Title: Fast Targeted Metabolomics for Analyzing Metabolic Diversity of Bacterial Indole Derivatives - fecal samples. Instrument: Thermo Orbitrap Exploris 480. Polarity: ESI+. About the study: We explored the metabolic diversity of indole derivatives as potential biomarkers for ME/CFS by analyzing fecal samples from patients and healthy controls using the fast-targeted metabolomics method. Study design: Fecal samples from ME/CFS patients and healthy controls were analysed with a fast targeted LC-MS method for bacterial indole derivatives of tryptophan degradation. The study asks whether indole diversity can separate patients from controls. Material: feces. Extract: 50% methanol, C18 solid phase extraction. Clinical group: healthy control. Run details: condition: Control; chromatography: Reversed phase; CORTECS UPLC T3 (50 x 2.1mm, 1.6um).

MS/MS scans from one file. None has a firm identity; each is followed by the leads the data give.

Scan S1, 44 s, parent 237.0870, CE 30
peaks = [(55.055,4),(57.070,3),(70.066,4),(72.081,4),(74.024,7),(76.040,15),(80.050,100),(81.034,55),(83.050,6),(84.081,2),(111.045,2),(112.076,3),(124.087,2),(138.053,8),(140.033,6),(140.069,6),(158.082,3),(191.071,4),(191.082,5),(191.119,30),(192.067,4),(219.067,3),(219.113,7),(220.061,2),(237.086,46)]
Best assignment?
Tentative composition C11H13N2O4+. This scan alone may not settle the call.
Annotated peaks: 70.066: C4H8N+ (loss of C7H5NO4) | 74.024: C2H4NO2+ (loss of C9H9NO2) | 76.040: C2H6NO2+ (loss of C9H7NO2) | 80.050: C5H6N+ (loss of C6H7NO4) | 81.034: C5H5O+ (loss of C6H8N2O3) | 83.050: C5H7O+ (loss of C6H6N2O3) | 191.082: C10H11N2O2+ (loss of CH2O2) | 237.086: C11H13N2O4+ precursor

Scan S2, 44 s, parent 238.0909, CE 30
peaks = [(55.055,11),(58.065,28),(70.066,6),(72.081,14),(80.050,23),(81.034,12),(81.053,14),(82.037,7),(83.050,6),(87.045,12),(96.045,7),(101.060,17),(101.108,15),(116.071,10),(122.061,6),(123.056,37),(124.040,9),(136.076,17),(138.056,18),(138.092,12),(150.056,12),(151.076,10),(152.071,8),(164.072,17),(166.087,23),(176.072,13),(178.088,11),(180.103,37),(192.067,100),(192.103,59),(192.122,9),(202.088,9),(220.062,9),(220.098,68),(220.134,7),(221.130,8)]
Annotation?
Small ions: 166.087 C9H12NO2+, 152.071 C8H10NO2+, 151.076 C9H11O2+, 138.092 C8H12NO+, 138.056 C7H8NO2+, 136.076 C8H10NO+, 124.040 C6H6NO2+, 122.061 C7H8NO+, 116.071 C5H10NO2+, 101.060 C5H9O2+, 96.045 C5H6NO+, 87.045 C4H7O2+, 83.050 C5H7O+, 81.034 C5H5O+, 80.050 C5H6N+, 72.081 C4H10N+, 70.066 C4H8N+, 58.065 C3H8N+, 55.055 C4H7+.

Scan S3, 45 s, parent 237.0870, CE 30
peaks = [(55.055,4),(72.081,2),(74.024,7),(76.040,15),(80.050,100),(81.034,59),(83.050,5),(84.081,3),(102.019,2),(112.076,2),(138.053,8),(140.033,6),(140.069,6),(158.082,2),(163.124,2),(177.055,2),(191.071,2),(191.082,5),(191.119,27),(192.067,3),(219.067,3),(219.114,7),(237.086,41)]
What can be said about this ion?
Ion C11H13N2O4+, likely [M+H]+ of C11H12N2O4; structure open. This scan alone may not settle the call.
Annotated peaks: 55.055: C4H7+ (loss of C7H6N2O4) | 74.024: C2H4NO2+ (loss of C9H9NO2) | 76.040: C2H6NO2+ (loss of C9H7NO2) | 80.050: C5H6N+ (loss of C6H7NO4) | 81.034: C5H5O+ (loss of C6H8N2O3) | 83.050: C5H7O+ (loss of C6H6N2O3) | 191.082: C10H11N2O2+ (loss of CH2O2) | 237.086: C11H13N2O4+ precursor

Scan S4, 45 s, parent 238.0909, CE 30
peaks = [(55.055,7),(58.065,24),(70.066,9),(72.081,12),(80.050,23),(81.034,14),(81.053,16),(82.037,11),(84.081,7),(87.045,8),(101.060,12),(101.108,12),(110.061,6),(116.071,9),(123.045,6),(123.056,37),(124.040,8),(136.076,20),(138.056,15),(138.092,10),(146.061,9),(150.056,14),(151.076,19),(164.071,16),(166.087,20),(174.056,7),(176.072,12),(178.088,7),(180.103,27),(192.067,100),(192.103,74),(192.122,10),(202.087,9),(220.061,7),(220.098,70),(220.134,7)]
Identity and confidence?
Small ions: 138.092 C8H12NO+, 138.056 C7H8NO2+, 136.076 C8H10NO+, 124.040 C6H6NO2+, 123.045 C7H7O2+, 116.071 C5H10NO2+, 110.061 C6H8NO+, 101.060 C5H9O2+, 87.045 C4H7O2+, 84.081 C5H10N+, 81.034 C5H5O+, 80.050 C5H6N+, 72.081 C4H10N+, 70.066 C4H8N+, 58.065 C3H8N+, 55.055 C4H7+.

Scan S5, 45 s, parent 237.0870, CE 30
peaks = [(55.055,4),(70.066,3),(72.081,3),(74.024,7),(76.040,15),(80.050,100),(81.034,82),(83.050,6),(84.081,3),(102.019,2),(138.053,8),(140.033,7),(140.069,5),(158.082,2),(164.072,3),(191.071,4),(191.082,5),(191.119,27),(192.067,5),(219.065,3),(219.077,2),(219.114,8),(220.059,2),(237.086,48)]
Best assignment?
Tentative composition C11H13N2O4+. This scan alone may not settle the call.
Annotated peaks: 55.055: C4H7+ (loss of C7H6N2O4) | 74.024: C2H4NO2+ (loss of C9H9NO2) | 76.040: C2H6NO2+ (loss of C9H7NO2) | 80.050: C5H6N+ (loss of C6H7NO4) | 81.034: C5H5O+ (loss of C6H8N2O3) | 83.050: C5H7O+ (loss of C6H6N2O3) | 191.082: C10H11N2O2+ (loss of CH2O2) | 192.067: C10H10NO3+ (loss of CH3NO) | 237.086: C11H13N2O4+ precursor

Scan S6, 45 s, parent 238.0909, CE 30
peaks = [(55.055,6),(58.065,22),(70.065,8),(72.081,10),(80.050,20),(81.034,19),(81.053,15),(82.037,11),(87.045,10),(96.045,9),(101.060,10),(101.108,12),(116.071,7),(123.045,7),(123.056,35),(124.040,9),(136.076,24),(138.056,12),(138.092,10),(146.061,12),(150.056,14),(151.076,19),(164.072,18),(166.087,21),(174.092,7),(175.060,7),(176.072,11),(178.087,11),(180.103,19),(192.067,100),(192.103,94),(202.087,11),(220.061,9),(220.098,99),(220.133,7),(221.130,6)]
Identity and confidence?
Small ions: 166.087 C9H12NO2+, 138.092 C8H12NO+, 138.056 C7H8NO2+, 136.076 C8H10NO+, 124.040 C6H6NO2+, 123.045 C7H7O2+, 116.071 C5H10NO2+, 101.060 C5H9O2+, 96.045 C5H6NO+, 87.045 C4H7O2+, 81.034 C5H5O+, 80.050 C5H6N+, 72.081 C4H10N+, 70.065 C4H8N+, 58.065 C3H8N+, 55.055 C4H7+.

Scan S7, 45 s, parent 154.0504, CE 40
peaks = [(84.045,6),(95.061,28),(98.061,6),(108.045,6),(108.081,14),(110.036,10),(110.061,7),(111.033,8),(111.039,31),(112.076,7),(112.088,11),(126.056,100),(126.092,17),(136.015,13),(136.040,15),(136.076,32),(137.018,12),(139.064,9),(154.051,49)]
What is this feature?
Ion C7H8NO3+, likely [M+H]+ of C7H7NO3; structure open.

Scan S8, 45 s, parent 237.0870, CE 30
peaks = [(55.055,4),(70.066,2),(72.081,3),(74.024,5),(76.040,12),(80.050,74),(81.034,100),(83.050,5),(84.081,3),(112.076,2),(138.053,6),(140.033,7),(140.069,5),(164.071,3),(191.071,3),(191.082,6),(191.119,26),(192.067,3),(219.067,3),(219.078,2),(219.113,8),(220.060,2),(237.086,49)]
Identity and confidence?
Ion C11H13N2O4+, likely [M+H]+ of C11H12N2O4; structure open. This scan alone may not settle the call.
Annotated peaks: 55.055: C4H7+ (loss of C7H6N2O4) | 74.024: C2H4NO2+ (loss of C9H9NO2) | 76.040: C2H6NO2+ (loss of C9H7NO2) | 80.050: C5H6N+ (loss of C6H7NO4) | 81.034: C5H5O+ (loss of C6H8N2O3) | 83.050: C5H7O+ (loss of C6H6N2O3) | 191.082: C10H11N2O2+ (loss of CH2O2) | 237.086: C11H13N2O4+ precursor

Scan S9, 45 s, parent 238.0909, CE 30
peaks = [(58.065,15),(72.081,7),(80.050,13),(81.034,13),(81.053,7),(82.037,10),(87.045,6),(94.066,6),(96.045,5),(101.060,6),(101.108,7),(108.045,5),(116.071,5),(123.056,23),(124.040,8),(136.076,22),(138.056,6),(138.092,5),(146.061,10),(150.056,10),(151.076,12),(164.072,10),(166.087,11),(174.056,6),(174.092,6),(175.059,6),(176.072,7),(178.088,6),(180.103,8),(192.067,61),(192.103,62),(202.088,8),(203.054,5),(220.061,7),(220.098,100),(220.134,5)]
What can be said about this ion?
Small ions: 166.087 C9H12NO2+, 151.076 C9H11O2+, 138.092 C8H12NO+, 138.056 C7H8NO2+, 136.076 C8H10NO+, 124.040 C6H6NO2+, 108.045 C6H6NO+, 101.060 C5H9O2+, 96.045 C5H6NO+, 94.066 C6H8N+, 87.045 C4H7O2+, 81.034 C5H5O+, 80.050 C5H6N+, 72.081 C4H10N+, 58.065 C3H8N+.

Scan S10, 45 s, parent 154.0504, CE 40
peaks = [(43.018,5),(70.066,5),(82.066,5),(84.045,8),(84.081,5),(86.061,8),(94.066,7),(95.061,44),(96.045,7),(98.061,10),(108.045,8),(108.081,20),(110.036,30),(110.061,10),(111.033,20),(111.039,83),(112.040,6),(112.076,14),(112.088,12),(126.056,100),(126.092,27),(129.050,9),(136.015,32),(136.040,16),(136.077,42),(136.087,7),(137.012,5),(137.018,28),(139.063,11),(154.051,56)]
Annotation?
Ion C7H8NO3+, likely [M+H]+ of C7H7NO3; structure open.

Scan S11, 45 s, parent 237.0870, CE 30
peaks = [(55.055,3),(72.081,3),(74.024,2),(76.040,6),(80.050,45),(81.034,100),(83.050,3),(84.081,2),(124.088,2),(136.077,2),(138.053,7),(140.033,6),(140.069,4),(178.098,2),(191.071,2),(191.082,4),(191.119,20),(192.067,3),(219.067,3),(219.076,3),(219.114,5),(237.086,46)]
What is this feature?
Tentative composition C11H13N2O4+. This scan alone may not settle the call.
Annotated peaks: 76.040: C2H6NO2+ (loss of C9H7NO2) | 80.050: C5H6N+ (loss of C6H7NO4) | 81.034: C5H5O+ (loss of C6H8N2O3) | 237.086: C11H13N2O4+ precursor

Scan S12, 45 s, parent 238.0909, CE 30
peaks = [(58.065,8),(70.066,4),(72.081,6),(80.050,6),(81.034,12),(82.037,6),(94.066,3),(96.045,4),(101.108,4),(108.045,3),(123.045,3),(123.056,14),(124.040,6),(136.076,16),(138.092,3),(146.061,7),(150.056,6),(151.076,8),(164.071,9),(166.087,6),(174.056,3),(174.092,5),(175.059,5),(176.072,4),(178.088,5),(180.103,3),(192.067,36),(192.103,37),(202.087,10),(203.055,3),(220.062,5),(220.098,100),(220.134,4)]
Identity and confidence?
Small ions: 166.087 C9H12NO2+, 151.076 C9H11O2+, 136.076 C8H10NO+, 124.040 C6H6NO2+, 81.034 C5H5O+, 80.050 C5H6N+, 72.081 C4H10N+, 58.065 C3H8N+.

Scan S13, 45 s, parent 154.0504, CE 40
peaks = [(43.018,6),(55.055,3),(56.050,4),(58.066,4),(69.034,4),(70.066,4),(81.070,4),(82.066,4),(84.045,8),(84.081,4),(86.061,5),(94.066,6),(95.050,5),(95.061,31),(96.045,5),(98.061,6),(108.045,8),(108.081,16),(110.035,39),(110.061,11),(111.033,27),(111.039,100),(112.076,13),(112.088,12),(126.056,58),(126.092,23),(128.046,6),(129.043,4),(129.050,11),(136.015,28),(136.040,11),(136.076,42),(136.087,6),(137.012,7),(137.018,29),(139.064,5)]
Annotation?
Losses from the precursor: H2O to 136.040, CO to 126.056, CO2 to 110.061. Small ions: 126.056 C6H8NO2+, 110.061 C6H8NO+, 110.035 C4H4N3O+, 108.045 C6H6NO+, 98.061 C5H8NO+, 94.066 C6H8N+, 84.045 C4H6NO+, 43.018 C2H3O+.

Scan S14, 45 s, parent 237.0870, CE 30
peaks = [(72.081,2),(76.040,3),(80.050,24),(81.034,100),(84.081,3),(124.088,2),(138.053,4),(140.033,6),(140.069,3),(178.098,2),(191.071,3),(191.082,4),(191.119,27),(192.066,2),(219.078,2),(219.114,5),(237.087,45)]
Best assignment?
Tentative composition C11H13N2O4+. This scan alone may not settle the call.
Annotated peaks: 80.050: C5H6N+ (loss of C6H7NO4) | 81.034: C5H5O+ (loss of C6H8N2O3) | 191.082: C10H11N2O2+ (loss of CH2O2) | 237.087: C11H13N2O4+ precursor

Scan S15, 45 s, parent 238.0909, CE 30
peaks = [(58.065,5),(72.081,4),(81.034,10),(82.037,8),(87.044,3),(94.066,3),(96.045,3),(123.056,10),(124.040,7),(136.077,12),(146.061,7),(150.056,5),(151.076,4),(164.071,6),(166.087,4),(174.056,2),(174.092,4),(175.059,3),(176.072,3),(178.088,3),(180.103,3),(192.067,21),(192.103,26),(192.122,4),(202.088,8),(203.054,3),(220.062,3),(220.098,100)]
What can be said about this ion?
Likely calcium adduct ion: CaC6H20N3O2S+.
